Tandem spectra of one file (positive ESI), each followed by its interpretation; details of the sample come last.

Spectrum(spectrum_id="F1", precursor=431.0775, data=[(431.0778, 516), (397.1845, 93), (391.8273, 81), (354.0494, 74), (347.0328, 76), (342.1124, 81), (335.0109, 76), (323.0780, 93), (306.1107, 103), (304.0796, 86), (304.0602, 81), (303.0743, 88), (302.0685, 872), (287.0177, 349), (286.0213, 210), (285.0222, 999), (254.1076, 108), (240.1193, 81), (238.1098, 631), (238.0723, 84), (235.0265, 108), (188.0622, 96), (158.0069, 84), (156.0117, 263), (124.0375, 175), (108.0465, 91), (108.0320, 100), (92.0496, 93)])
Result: Likely formula C16H19ClN4O6S ([M+H]+, ion C16H20ClN4O6S+). Class: Benzene and substituted derivatives. Retention 2.5 min.
Peak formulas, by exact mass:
- m/z 92.0496 C6H6N+
- m/z 156.0117 C6H6NO2S+
- m/z 238.0723 C11H12NO5+
- m/z 238.1098 C12H17ClN3+
- m/z 335.0109 C11H12ClN2O6S+ (loss of C5H8N2)
- m/z 342.1124 C14H20N3O5S+ (loss of C2ClNO)
- m/z 347.0328 C14H16ClO6S+ (loss of C2H4N4)
- m/z 431.0778 C16H20ClN4O6S+ (precursor)

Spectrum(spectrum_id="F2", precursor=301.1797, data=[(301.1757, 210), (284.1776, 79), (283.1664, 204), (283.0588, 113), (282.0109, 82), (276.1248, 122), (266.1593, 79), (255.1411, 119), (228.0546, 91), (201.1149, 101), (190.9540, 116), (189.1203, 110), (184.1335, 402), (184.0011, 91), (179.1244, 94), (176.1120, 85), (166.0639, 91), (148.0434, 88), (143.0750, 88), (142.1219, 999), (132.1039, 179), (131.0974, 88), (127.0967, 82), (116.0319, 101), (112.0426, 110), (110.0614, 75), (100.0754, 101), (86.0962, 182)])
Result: Fragments with one fitting formula: 110.0614 C6H8NO+, 86.0962 C5H12N+. No confident formula. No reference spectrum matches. Retention 2.6 min.

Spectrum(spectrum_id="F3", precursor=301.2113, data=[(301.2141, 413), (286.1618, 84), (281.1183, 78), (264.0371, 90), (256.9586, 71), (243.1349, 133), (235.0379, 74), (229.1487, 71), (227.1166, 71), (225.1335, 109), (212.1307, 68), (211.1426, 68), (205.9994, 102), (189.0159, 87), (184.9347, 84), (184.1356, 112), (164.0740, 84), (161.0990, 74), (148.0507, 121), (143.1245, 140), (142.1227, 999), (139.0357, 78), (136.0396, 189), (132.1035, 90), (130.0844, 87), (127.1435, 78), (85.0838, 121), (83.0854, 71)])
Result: Likely formula C15H28N2O4 ([M+H]+, ion C15H29N2O4+). This scan alone may not settle the call. Retention 2.5 min.
Peak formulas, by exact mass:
- m/z 83.0854 C6H11+
- m/z 136.0396 C7H6NO2+
- m/z 142.1227 C8H16NO+
- m/z 211.1426 C11H19N2O2+ (loss of C4H10O2)
- m/z 243.1349 C11H19N2O4+ (loss of C4H10)
- m/z 301.2141 C15H29N2O4+ (precursor)

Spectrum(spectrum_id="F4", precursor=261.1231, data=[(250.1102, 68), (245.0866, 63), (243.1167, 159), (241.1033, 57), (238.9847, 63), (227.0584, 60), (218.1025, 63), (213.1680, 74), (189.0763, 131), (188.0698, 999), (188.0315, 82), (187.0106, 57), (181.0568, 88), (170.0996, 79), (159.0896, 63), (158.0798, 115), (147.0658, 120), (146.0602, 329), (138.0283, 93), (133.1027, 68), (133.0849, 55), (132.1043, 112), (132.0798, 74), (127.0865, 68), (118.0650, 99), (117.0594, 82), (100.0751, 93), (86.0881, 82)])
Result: Likely formula C14H16N2O3 ([M+H]+, ion C14H17N2O3+). Retention 1.4 min.
Chance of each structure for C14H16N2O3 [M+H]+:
- 3-(1H-indol-3-yl)-2-(2-oxopropylamino)propanoic acid, CC(=O)CNC(Cc1c[nH]c2ccccc12)C(=O)O, p=32%
- none of these, p=68%
Peak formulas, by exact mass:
- m/z 100.0751 C5H10NO+
- m/z 118.0650 C8H8N+
- m/z 127.0865 C6H11N2O+
- m/z 132.0798 C9H10N+
- m/z 146.0602 C9H8NO+
- m/z 188.0698 C11H10NO2+ (loss of C3H7NO)

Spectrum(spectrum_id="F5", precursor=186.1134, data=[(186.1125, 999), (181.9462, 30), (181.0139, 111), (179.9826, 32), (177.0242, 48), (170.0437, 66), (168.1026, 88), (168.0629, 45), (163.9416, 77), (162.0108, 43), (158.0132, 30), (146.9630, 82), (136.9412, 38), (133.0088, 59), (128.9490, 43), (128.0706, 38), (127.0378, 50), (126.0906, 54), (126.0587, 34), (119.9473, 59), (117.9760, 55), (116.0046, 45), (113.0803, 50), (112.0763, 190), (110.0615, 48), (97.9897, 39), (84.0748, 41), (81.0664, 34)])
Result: Likely formula C9H15NO3 ([M+H]+, ion C9H16NO3+). Retention 1.9 min.

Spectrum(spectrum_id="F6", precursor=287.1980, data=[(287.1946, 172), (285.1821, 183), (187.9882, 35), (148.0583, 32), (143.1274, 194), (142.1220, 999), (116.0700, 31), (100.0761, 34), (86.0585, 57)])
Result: Likely formula C14H26N2O4 ([M+H]+, ion C14H27N2O4+). This scan alone may not settle the call. Retention 1.8 min.
Peak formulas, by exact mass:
- m/z 142.1220 C8H16NO+
- m/z 287.1946 C14H27N2O4+ (precursor)

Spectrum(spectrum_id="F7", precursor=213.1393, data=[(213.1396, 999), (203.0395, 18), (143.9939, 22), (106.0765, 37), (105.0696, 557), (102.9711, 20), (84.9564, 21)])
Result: Ion formula C14H17N2+; adduct and structure open. This scan alone may not settle the call. Retention 2.2 min.
Chance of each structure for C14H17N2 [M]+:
- 4-methyl-1-[(3-methylphenyl)methyl]pyridin-1-ium-2-amine, Cc1cccc(C[n+]2ccc(C)cc2N)c1, p=13%
- 3-methyl-1-[(3-methylphenyl)methyl]pyridin-1-ium-2-amine, Cc1cccc(C[n+]2cccc(C)c2N)c1, p=12%
- 5-methyl-1-[(3-methylphenyl)methyl]pyridin-1-ium-2-amine, Cc1cccc(C[n+]2cc(C)ccc2N)c1, p=8%
- none of these, p=67%
Peak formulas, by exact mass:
- m/z 105.0696 C8H9+
- m/z 213.1396 C14H17N2+ (precursor)

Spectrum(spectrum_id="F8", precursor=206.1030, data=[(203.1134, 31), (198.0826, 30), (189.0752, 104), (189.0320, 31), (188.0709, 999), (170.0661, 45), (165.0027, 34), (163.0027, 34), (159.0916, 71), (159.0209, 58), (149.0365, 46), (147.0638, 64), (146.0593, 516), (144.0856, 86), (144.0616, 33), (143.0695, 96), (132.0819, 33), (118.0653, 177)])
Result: Fragments with one fitting formula: 159.0916 C10H11N2+. No confident formula. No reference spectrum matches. Retention 1.0 min.

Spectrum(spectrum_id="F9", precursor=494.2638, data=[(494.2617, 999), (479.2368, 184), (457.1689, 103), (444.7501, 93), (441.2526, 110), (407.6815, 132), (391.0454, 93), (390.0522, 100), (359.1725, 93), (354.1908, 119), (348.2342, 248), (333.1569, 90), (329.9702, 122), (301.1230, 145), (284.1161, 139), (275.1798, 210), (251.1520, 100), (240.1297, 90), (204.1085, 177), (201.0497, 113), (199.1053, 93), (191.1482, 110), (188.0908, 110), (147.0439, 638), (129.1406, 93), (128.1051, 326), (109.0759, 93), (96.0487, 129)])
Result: Likely formula C28H35N3O5 ([M+H]+, ion C28H36N3O5+). This scan alone may not settle the call. Retention 2.9 min.
Peak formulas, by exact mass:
- m/z 109.0759 C6H9N2+
- m/z 147.0439 C9H7O2+
- m/z 188.0908 C8H14NO4+
- m/z 201.0497 C7H9N2O5+
- m/z 275.1798 C21H23+
- m/z 301.1230 C21H17O2+
- m/z 348.2342 C24H30NO+
- m/z 494.2617 C28H36N3O5+ (precursor)

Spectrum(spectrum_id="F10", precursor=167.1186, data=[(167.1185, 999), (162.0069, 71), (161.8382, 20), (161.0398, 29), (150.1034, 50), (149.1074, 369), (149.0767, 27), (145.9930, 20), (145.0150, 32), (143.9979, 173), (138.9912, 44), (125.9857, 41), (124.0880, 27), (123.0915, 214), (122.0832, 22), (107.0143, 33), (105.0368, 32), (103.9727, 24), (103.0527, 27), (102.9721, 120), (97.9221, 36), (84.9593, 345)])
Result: Tentative composition C9H15N2O+. This ion alone may not settle the call. Retention 1.9 min.

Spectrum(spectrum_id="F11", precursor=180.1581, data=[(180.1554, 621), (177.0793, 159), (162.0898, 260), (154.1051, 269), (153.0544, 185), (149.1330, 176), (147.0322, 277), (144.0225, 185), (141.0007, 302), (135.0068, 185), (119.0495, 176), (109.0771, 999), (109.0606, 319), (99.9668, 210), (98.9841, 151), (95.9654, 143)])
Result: No confident formula. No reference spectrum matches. Retention 1.3 min.

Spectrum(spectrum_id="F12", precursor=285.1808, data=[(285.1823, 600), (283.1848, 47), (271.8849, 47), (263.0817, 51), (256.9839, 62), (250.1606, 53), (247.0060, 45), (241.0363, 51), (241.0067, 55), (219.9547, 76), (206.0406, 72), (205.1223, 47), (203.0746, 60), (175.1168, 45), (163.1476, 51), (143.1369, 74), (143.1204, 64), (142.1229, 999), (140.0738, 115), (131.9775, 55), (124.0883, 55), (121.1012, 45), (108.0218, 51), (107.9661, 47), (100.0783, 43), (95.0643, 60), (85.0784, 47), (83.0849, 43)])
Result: Likely formula C14H24N2O4 ([M+H]+, ion C14H25N2O4+). Class: Carboxylic acids and derivatives. This scan alone may not settle the call. Retention 1.6 min.
Peak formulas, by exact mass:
- m/z 83.0849 C6H11+
- m/z 121.1012 C9H13+
- m/z 142.1229 C8H16NO+
- m/z 163.1476 C12H19+
- m/z 205.1223 C13H17O2+ (loss of CH8N2O2)
- m/z 285.1823 C14H25N2O4+ (precursor)

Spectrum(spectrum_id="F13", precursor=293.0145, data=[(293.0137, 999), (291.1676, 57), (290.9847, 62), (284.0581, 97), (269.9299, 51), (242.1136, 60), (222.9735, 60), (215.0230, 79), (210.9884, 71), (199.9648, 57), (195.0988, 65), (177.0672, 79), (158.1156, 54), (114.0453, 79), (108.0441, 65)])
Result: Tentative composition C9H10N4NaO2S2+. This scan alone may not settle the call. Retention 2.3 min.

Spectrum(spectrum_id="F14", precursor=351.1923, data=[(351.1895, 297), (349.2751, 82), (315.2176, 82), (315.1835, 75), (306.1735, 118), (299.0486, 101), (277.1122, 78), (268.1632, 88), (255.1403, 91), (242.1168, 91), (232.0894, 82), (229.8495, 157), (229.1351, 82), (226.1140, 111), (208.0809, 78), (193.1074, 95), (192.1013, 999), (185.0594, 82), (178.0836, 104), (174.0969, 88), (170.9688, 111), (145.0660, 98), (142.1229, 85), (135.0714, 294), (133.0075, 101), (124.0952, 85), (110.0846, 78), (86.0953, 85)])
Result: Likely formula C18H26N2O5 ([M+H]+, ion C18H27N2O5+). This scan alone may not settle the call. Retention 2.3 min.
Peak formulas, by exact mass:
- m/z 86.0953 C5H12N+
- m/z 142.1229 C8H16NO+
- m/z 145.0660 C10H9O+
- m/z 185.0594 C12H9O2+
- m/z 192.1013 C11H14NO2+
- m/z 229.1351 C14H17N2O+
- m/z 242.1168 C15H16NO2+
- m/z 351.1895 C18H27N2O5+ (precursor)

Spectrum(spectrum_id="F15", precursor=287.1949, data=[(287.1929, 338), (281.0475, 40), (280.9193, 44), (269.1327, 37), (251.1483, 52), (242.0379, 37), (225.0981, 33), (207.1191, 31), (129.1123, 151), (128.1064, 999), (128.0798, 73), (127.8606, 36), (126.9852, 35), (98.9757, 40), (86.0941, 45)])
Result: Tentative composition C14H27N2O4+. This scan alone may not settle the call. Retention 2.1 min.
Peak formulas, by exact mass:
- m/z 128.1064 C7H14NO+

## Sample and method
Source: Homo sapiens
Mass spectrometer: impact
Extract: ethanol-water (9:1)
Time: day 6
Method: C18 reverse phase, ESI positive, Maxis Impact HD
Clinical group: healthy
Material: feces
Data set: Malawi Legume Study
